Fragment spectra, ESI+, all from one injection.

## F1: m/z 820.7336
main peaks [over 15%]: 521.5416, 547.6179, 549.5564 [C37H73O2+], 575.5726 [C39H75O2+], 803.8161 | other peaks [up to 15%]: 603.5927
What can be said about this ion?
Likely formula C51H94O6 ([M+NH4]+, ion C51H98NO6+). Class: Glycerolipids. This scan alone may not settle the call. Eluted at 4230 s.

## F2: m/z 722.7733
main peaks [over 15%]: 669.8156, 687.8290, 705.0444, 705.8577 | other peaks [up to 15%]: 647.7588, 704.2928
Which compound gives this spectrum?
Ion formula probably C48H100NO2+. This scan alone may not settle the call. Much of the strong signal is not assigned to this ion. Eluted at 4233 s.

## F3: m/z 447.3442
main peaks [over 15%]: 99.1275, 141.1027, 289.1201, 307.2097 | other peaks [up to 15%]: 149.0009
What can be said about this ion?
Ion formula probably C28H47O4+. This scan alone may not settle the call. Much of the strong signal is not assigned to this ion. Eluted at 4235 s.

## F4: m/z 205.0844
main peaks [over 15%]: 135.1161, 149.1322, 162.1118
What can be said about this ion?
Ion formula probably C12H13O3+. This scan alone may not settle the call. Eluted at 4235 s.

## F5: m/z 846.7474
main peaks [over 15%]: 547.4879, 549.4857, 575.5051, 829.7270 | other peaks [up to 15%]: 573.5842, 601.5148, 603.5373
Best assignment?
Ion formula probably C53H100NO6+. Eluted at 4236 s.

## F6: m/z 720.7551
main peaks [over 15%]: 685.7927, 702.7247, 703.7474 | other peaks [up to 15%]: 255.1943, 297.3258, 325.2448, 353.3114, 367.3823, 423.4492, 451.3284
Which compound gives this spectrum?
Ion formula probably C48H98NO2+. This scan alone may not settle the call. Much of the strong signal is not assigned to this ion. Eluted at 4237 s.

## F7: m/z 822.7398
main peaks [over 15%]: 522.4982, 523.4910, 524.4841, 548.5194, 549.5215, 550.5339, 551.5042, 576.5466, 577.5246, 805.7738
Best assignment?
Ion formula probably C51H98NO6+. What was isolated is the M+2 isotope of that ion. Eluted at 4242 s.

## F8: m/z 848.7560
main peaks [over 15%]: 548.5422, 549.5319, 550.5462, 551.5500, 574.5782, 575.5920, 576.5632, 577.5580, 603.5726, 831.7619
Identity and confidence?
Ion formula probably C53H100NO6+. What was isolated is the M+2 isotope of that ion. Eluted at 4247 s.

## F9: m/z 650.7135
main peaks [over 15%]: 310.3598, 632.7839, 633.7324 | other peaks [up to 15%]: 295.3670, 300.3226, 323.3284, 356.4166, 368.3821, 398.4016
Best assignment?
Ion formula probably C44H92NO+. This scan alone may not settle the call. Eluted at 4258 s.

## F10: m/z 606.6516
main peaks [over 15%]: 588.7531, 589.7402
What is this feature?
Reads as inorganic or metal-containing ion. Eluted at 4261 s.

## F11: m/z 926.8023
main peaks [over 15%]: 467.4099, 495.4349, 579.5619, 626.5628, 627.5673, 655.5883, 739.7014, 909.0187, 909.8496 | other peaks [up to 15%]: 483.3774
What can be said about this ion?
Ion formula probably C59H106NO6+. What was isolated is the M+2 isotope of that ion. Eluted at 4265 s.

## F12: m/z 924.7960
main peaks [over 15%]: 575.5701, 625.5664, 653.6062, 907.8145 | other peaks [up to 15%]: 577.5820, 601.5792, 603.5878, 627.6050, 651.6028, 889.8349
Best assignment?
Ion formula probably C59H106NO6+. Much of the strong signal is not assigned to this ion. Eluted at 4272 s.

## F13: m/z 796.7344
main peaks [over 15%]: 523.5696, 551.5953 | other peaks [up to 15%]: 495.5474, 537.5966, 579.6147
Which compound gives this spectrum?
Ion formula probably C49H98NO6+. This scan alone may not settle the call. Eluted at 4280 s.

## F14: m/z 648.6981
main peaks [over 15%]: 648.6990 [C44H90NO+ precursor] | other peaks [up to 15%]: 312.3250 [C20H42NO+], 340.3564 [C22H46NO+], 341.3594
Which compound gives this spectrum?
[M+H]+ of C44H89NO; a weak lead is N-docosyldocosanamide, CCCCCCCCCCCCCCCCCCCCCCNC(=O)CCCCCCCCCCCCCCCCCCCCC or something close to it. Eluted at 4280 s.
Possible structures for C44H89NO [M+H]+ (probability): N-docosyldocosanamide, CCCCCCCCCCCCCCCCCCCCCCNC(=O)CCCCCCCCCCCCCCCCCCCCC (51%) | something else (49%)

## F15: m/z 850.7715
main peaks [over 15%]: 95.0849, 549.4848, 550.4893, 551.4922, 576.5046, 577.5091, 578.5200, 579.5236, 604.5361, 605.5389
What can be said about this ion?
Ion formula probably C53H102NO6+. What was isolated is the M+2 isotope of that ion. Eluted at 4282 s.

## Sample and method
Species: Homo sapiens
MS platform: LTQ Orbitrap Velos
Study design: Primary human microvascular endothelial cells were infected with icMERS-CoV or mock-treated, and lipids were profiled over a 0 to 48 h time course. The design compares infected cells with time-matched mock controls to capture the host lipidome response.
Treatment: icMERS-CoV infection
Material: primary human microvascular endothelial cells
Time: 36 h
Method: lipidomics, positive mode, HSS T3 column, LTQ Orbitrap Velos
Extract: MPLEx chloroform phase (lipids)
Study: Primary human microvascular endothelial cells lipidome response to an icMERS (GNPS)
Keywords: omics, lipidomics, MERS-CoV
